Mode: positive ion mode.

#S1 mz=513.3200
++++ [50-100%]: 341.3050 [C21H41O3+]
++ [5-20%]: 155.0105 [C3H8O5P+] 98.9840 [H4O4P+] 85.1009 [C6H13+]
Best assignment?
Tentatively the lipid LPG 18:0 (C24H49O9P, [M+H]+). Confidence 0.55. It comes off at 13.8 min.

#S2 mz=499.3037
++++ [50-100%]: 327.2897 [C20H39O3+]
++ [5-20%]: 463.2836 [C23H44O7P+ (loss of 2 H2O)] 155.0102 [C3H8O5P+] 130.0860 98.9840 [H4O4P+] 95.0853 [C7H11+] 84.0806
Identity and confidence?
Tentatively the lipid LPG 17:0 (C23H47O9P, [M+H]+). Confidence 0.93. It comes off at 13.1 min.

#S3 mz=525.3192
++++ [50-100%]: 353.3049 [C22H41O3+]
++ [5-20%]: 489.2975 [C25H46O7P+ (loss of 2 H2O)] 155.0103 [C3H8O5P+] 109.1011 [C8H13+] 98.9840 [H4O4P+] 95.0852 [C7H11+] 83.0854 [C6H11+]
+ [0-5%]: 247.0582 [C6H16O8P+]
Best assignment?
Tentatively the lipid LPG 19:1 (C25H49O9P, [M+H]+). Confidence 0.62. It comes off at 13.4 min.

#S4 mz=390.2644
++++ [50-100%]: 182.0810 [C9H12NO3+] 136.0754 [C8H10NO+]
+++ [20-50%]: 165.0543 [C9H9O3+]
++ [5-20%]: 390.2632 [C23H36NO4+ precursor] 123.0439 [C7H7O2+] 119.0487 [C8H7O+] 91.0541 [C7H7+]
What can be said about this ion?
Tentatively the lipid FA 14:1 amide of tyrosine (C23H35NO4, [M+H]+). Confidence 0.66. It comes off at 12.8 min.

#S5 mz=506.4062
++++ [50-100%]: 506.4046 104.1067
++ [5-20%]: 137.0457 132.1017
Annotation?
Fragments with one fitting formula: 132.1017 C6H14NO2+, 104.1067 C5H14NO+. Candidate ion formulas, none certain: C27H56NO7+ (81% of fragment height). It comes off at 13.4 min.

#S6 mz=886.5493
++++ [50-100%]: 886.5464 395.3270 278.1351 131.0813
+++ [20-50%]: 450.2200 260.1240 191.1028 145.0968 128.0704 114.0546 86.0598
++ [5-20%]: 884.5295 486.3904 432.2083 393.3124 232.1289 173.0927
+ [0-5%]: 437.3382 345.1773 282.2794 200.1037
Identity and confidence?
Fragments with one fitting formula: 145.0968 C6H13N2O2+, 131.0813 C5H11N2O2+, 128.0704 C6H10NO2+, 114.0546 C5H8NO2+, 86.0598 C4H8NO+. It comes off at 12.6 min.

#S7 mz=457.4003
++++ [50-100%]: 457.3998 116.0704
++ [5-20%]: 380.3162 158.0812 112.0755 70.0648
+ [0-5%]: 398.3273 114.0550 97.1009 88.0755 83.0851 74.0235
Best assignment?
Candidate ion formulas, none certain: C26H53N2O4+ (93% of fragment height). If right, neutral C26H52N2O4, [M+H]+. If C26H53N2O4+: main product ions: 398.3273 C23H44NO4+, 380.3162 C23H42NO3+, 158.0812 C7H12NO3+, 116.0704 C5H10NO2+, 114.0550 C5H8NO2+, 112.0755 C6H10NO+, 97.1009 C7H13+, 88.0755 C4H10NO+, 83.0851 C6H11+, 74.0235 C2H4NO2+, 70.0648 C4H8N+. It comes off at 13.0 min.

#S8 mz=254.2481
++++ [50-100%]: 254.2476 [C16H32NO+ precursor]
+++ [20-50%]: 237.2211 [C16H29O+ (loss of NH3)] 219.2104 [C16H27+ (loss of H2O + NH3)] 83.0854 [C6H11+]
++ [5-20%]: 149.1322 135.1164 [C10H15+] 128.1069 [C7H14NO+] 121.1014 [C9H13+] 114.0912 [C6H12NO+] 111.0806 [C7H11O+] 107.0854 [C8H11+] 100.0757 [C5H10NO+] 97.1009 [C7H13+] 95.0854 [C7H11+] 93.0697 [C7H9+] 86.0600 [C4H8NO+] 81.0698 [C6H9+] 69.0696 [C5H9+]
+ [0-5%]: 184.1690 [C11H22NO+ (loss of C5H10)] 163.1481 137.1324 [C10H17+] 125.0960 [C8H13O+]
Which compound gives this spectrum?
C16H32NO+; most likely C16H31NO as [M+H]+. No structure assigned. Confidence 0.79. It comes off at 14.2 min.

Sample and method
Source: Vibrio
Acquired on: impact II
Sample metadata: medium: agar; strain: Of-T6-17; extract: Lyophilized
Project: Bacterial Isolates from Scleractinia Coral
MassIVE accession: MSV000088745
